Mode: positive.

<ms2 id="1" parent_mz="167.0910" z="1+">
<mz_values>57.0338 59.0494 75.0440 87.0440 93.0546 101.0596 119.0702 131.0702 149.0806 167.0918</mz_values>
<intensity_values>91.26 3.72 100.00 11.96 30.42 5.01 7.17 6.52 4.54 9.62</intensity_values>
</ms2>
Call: [M+H]+ of C6H14O5, probably Diglycerol, OCC(O)COCC(O)CO. Class: Glycerolipids. (p = 0.74). RT = 42 s.
Peak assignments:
  m/z 167.0918 C6H15O5+ precursor
  m/z 149.0806 C6H13O4+ loss of H2O
  m/z 131.0702 C6H11O3+ loss of 2 H2O
  m/z 119.0702 C5H11O3+ loss of CH4O2
  m/z 101.0596 C5H9O2+ loss of CH6O3
  m/z 93.0546 C3H9O3+ loss of C3H6O2
  m/z 87.0440 C4H7O2+ loss of C2H8O3
  m/z 75.0440 C3H7O2+ loss of C3H8O3
  m/z 57.0338 C3H5O+
Ranked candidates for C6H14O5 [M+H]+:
  Diglycerol, OCC(O)COCC(O)CO: 0.74
  not listed: 0.26

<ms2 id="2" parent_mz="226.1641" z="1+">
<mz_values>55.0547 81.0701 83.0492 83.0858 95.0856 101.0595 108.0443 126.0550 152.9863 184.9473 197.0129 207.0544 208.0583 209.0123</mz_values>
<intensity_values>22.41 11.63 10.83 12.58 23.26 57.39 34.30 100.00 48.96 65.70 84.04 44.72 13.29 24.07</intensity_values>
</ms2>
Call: By mass alone: 95.0856 C7H11+, 83.0858 C6H11+, 81.0701 C6H9+. RT = 51 s

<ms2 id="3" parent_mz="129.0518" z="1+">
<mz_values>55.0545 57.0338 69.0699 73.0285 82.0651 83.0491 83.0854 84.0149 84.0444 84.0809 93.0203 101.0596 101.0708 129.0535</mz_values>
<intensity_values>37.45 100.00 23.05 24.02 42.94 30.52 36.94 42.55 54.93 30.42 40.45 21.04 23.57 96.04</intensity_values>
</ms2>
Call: By mass alone: 84.0444 C4H6NO+, 73.0285 C3H5O2+, 57.0338 C3H5O+. RT = 45 s

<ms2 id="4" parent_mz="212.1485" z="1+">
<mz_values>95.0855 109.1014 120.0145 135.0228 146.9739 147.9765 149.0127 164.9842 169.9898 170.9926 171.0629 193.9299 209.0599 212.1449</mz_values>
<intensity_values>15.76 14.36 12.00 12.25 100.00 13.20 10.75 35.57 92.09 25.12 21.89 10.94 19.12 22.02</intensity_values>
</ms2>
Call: Ion formula probably C8H22NO5+. This ion alone may not settle the call. Much of the strong signal is not assigned to this ion. RT = 48 s

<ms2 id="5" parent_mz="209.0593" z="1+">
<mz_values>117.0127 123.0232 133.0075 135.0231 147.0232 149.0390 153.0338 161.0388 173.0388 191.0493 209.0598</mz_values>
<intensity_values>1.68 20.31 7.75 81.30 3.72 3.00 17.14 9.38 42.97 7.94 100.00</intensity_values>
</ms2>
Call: Reads as calcium adduct ion (CaC8H13N2O2+). A better scan would help confirm this. (p = 0.69). RT = 47 s

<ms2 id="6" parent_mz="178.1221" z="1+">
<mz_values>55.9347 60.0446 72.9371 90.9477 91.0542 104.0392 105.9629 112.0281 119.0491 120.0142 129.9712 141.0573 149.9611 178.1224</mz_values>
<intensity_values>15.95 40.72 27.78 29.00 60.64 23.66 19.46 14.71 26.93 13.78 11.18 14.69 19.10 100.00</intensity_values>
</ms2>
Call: Ion formula probably C11H16NO+. RT = 52 s

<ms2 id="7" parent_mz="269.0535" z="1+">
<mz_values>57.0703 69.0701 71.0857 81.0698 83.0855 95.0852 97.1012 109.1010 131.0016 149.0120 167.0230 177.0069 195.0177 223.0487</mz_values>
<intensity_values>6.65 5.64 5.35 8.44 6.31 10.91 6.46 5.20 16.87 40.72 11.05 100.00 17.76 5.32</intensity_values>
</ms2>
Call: Likely metal adduct ion. (p = 0.77). RT = 50 s

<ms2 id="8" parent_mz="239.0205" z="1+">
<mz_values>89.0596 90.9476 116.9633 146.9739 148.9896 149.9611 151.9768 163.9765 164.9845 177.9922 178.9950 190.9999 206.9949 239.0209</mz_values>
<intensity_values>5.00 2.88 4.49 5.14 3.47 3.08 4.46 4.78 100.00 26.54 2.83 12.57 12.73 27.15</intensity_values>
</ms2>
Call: Reads as iron adduct ion (FeC6H15O6+). (p = 0.93). RT = 50 s

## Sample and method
Sample origin: Loxodonta africana
Instrument: Q Exactive
Sample: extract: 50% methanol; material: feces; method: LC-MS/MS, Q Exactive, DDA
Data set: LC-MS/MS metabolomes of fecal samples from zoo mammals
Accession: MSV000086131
